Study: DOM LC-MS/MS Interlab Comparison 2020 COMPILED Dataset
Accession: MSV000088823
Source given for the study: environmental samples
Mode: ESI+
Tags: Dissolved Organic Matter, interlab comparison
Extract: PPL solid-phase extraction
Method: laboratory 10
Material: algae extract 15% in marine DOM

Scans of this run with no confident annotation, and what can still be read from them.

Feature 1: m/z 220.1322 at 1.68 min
strong (>30%): 220.1328 [C13H18NO2+ precursor] 148.0748 [C9H10NO+ (loss of C4H8O)] 146.0956 [C10H12N+ (loss of C3H6O2)]
medium (5-30%): 160.0753 [C10H10NO+ (loss of C3H8O)] 158.0947 148.0605 162.0924 [C10H12NO+ (loss of C3H6O)] 178.0853 154.0502 161.0807 160.1132 [C11H14N+ (loss of C2H4O2)] 159.1047 [C11H13N+•] 149.0807 164.0683
Assignment: Tentative composition C13H18NO2+. This scan alone may not settle the call. (p = 0.81)

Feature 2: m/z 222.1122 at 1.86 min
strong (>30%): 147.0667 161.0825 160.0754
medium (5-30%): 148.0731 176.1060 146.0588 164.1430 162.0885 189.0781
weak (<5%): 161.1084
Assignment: Tentative composition C12H16NO3+. This spectrum alone may not be enough to confirm it.

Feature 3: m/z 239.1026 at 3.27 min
strong (>30%): 161.0706 [C9H9N2O+ (loss of C2H6O3)]
medium (5-30%): 180.0897 [C9H12N2O2+•] 179.0805 147.0552 [C8H7N2O+ (loss of C3H8O3)] 145.0742 179.1166 162.0723 166.0735 193.0958 162.0866 148.0724 162.0558 [C9H8NO2+ (loss of C2H7NO2)] 239.1022 [C11H15N2O4+ precursor]
weak (<5%): 164.0691
Assignment: C11H15N2O4+; most likely C11H14N2O4 as [M+H]+. No structure assigned. Class: Carboxylic acids and derivatives. (p = 0.89)

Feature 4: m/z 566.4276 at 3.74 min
strong (>30%): 566.4269 [C30H56N5O5+ precursor] 548.4164 [C30H54N5O4+ (loss of H2O)]
medium (5-30%): 549.4191 435.3321 [C24H43N4O3+] 322.2491 [C18H32N3O2+] 209.1643 [C12H21N2O+] 453.3425 [C24H45N4O4+] 228.1585
weak (<5%): 436.3344 341.2426 339.2754 [C18H35N4O2+] 210.1691
Assignment: C30H56N5O5+; most likely C30H55N5O5 as [M+H]+. No structure assigned. (p = 0.85).
Ranked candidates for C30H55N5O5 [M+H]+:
- O=C1CCCCCNC(=O)CCCCCNC(=O)CCCCCNC(=O)CCCCCNC(=O)CCCCCN1: 45%
- something else: 55%

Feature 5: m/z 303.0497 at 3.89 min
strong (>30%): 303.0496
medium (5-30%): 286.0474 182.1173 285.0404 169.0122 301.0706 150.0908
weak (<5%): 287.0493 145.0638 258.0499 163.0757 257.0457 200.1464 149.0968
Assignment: The ion is C15H11O7+.

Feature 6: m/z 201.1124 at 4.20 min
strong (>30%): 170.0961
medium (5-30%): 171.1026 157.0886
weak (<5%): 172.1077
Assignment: Mass differences fit CH2O to 171.1026. Formula: undetermined. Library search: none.

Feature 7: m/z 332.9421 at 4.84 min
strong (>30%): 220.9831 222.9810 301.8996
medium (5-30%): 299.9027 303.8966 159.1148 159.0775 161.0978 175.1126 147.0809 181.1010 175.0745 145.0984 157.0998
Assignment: Mass differences fit CH5N to 301.8996. Formula: undetermined. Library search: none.

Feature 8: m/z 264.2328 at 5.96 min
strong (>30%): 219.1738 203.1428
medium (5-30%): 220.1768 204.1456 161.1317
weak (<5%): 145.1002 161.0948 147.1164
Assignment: Formula candidates: C17H30NO+ (score 0.31, explains 29%). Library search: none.

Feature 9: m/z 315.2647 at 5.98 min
strong (>30%): 212.2006 [C13H26NO+]
medium (5-30%): 155.1424 [C10H19O+] 145.1001 213.2029 149.0946 159.1158 177.1268 149.0602 [C9H9O2+] 161.0934 163.1123 [C11H15O+] 145.0631 149.1308 147.1170 [C11H15+] 159.0803 [C11H11O+]
Assignment: Tentative composition C17H35N2O3+. (p = 0.58).
Ranked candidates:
- 2-[3-(decanoylamino)propyl-dimethylazaniumyl]acetate, CCCCCCCCCC(=O)NCCC[N+](C)(C)CC(=O)[O-] as [M+H]+: 21%
- carboxymethyl-[3-(decanoylamino)propyl]-dimethylazanium, CCCCCCCCCC(=O)NCCC[N+](C)(C)CC(=O)O as [M]+: 4%
- something else: 75%

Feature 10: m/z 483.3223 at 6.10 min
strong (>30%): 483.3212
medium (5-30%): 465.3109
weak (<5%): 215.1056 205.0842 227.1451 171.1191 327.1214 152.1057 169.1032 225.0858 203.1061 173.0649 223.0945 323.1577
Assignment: Mass differences fit H2O to 465.3109. Formula: undetermined. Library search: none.

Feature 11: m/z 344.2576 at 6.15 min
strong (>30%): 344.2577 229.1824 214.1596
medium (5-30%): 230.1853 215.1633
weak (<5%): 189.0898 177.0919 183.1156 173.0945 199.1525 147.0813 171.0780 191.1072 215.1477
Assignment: Formula candidates: C22H34NO2+ (score 0.56, explains 39%). The first would be C22H33NO2 as [M+H]+. Assuming C22H34NO2+: assigned ions: 214.1596 C15H20N+, 191.1072 C12H15O2+, 177.0919 C11H13O2+, 147.0813 C10H11O+. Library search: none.

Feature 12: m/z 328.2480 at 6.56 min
strong (>30%): 158.1172 [C8H16NO2+] 176.1276 [C8H18NO3+]
medium (5-30%): 159.1207
weak (<5%): 177.1315
Assignment: Likely CC(C)CC1NC(=O)CCCCCCCC(C)OC(=O)CC1O or a close isomer (C18H33NO4, [M+H]+). (p = 0.75).
Ranked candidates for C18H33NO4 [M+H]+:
- CC(C)CC1NC(=O)CCCCCCCC(C)OC(=O)CC1O: 31%
- something else: 69%

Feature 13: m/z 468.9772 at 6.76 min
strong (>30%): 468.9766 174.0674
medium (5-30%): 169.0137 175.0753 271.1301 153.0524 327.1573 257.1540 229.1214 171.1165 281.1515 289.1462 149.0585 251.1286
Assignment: By mass alone: 171.1165 C13H15+. Formula: undetermined. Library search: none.

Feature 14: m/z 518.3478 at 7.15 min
strong (>30%): 518.3484 [C30H48NO6+ precursor] 500.3357 [C30H46NO5+ (loss of H2O)]
medium (5-30%): 482.3274 [C30H44NO4+ (loss of 2 H2O)] 161.0942 501.3383
weak (<5%): 167.1046 347.1483 [C19H23O6+] 157.0994 285.1161 486.1897 440.2195 299.1628 165.0897 483.2061
Assignment: Tentative composition C30H48NO6+. (p = 0.61)

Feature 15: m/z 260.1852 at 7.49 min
strong (>30%): 165.1272 [C11H17O+ (loss of C2H9NO3)] 151.1110 [C10H15O+] 147.1161 [C11H15+]
medium (5-30%): 193.1217 [C12H17O2+ (loss of CH9NO2)] 175.1101 157.1006 [C12H13+] 149.0973 152.1149 160.1109 194.1245 159.0795 148.1171
Assignment: Tentative composition C13H26NO4+. This ion alone may not settle the call. (p = 0.86)

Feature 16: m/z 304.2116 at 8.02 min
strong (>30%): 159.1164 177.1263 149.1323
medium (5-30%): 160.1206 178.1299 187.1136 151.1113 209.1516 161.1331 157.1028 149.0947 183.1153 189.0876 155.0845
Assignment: By mass alone: 161.1331 C12H17+. Formula: undetermined. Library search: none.

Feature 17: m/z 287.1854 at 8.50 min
strong (>30%): 167.1428 [C11H19O+] 145.1007 [C11H13+] 149.1321 [C11H17+]
medium (5-30%): 159.1161 [C12H15+] 177.1266 [C12H17O+] 169.1013 [C13H13+] 195.1361 168.1448 187.1113 [C13H15O+] 149.0965 [C10H13O+] 241.1433 [C13H21O4+ (loss of C2H6O)] 147.1164 [C11H15+] 151.1113 [C10H15O+] 205.1216 [C13H17O2+ (loss of C2H10O3)]
Assignment: C15H27O5+; most likely C15H26O5 as [M+H]+. No structure assigned. (p = 0.79)

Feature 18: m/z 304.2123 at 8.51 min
strong (>30%): 167.1437 [C11H19O+] 149.1316 [C11H17+] 195.1385 [C12H19O2+]
medium (5-30%): 145.1009 [C11H13+] 159.1179 [C12H15+] 177.1275 [C12H17O+] 187.1105 223.1331 [C13H19O3+ (loss of C2H11NO2)] 169.1012 205.1235 163.1110 [C11H15O+] 241.1424 150.1356 168.1471
Assignment: Tentative composition C15H30NO5+. This ion alone may not settle the call. (p = 0.78)

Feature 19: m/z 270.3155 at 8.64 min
strong (>30%): 158.1900 [C10H24N+] 270.3154 [C18H40N+ precursor]
medium (5-30%): 156.1745 [C10H22N+] 159.1936
Assignment: Likely Dimethyldioctylammonium, CCCCCCCC[N+](C)(C)CCCCCCCC (C18H40N, [M]+). Class: Organonitrogen compounds. (p = 0.83).
Ranked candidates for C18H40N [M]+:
- Dimethyldioctylammonium, CCCCCCCC[N+](C)(C)CCCCCCCC: 83%
- something else: 17%

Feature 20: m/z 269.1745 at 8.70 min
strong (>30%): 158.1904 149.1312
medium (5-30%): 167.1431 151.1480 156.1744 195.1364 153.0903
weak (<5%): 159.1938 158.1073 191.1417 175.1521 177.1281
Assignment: The ion is C15H25O4+. This ion alone may not settle the call. Much of the strong signal is not assigned to this ion.

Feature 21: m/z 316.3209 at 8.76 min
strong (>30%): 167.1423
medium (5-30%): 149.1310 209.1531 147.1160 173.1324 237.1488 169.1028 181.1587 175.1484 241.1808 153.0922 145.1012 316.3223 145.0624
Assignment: C19H42NO2+; most likely C19H38O2 as [M+NH4]+. No structure assigned.

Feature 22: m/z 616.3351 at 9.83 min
strong (>30%): 313.2733 [C19H37O3+] 239.2364 [C16H31O+]
medium (5-30%): 314.2769 240.2397
weak (<5%): 331.2828 257.2473 [C16H33O2+] 539.2844
Assignment: Tentative composition C27H54NO12S+. (p = 0.66)

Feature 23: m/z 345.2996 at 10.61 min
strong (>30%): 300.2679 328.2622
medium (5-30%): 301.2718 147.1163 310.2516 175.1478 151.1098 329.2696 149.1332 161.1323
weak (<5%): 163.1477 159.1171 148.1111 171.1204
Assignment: Formula: undetermined. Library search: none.

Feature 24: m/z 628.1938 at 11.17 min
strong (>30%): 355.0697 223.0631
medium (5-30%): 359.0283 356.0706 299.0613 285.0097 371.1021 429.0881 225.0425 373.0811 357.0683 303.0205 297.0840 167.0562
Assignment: Likely siloxane background ion. (p = 0.95)
